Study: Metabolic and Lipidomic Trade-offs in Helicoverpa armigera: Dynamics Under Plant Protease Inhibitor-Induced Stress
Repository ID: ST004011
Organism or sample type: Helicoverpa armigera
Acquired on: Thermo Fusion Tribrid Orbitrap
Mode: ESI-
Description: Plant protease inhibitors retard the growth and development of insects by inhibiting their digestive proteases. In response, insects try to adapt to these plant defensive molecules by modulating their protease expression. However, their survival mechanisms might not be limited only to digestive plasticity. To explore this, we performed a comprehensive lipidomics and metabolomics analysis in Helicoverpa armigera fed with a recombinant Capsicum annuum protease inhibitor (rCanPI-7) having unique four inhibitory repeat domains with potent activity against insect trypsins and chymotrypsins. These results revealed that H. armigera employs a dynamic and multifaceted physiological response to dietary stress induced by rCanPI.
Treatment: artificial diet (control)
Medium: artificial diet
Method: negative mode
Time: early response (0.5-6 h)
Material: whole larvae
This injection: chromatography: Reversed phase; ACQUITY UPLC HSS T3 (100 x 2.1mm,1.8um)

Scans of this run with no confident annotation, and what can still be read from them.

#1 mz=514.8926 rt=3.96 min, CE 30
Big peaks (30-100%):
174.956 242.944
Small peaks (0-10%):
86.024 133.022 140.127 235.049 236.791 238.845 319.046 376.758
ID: Likely inorganic or metal-containing ion. This scan alone may not settle the call.

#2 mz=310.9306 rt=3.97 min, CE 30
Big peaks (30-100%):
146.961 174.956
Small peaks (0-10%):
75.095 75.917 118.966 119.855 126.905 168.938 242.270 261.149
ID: Likely inorganic or metal-containing ion. The spectrum may be mixed.

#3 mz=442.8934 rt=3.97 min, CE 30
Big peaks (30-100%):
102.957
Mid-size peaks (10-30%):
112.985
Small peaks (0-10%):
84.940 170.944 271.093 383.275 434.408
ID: Likely inorganic or metal-containing ion.
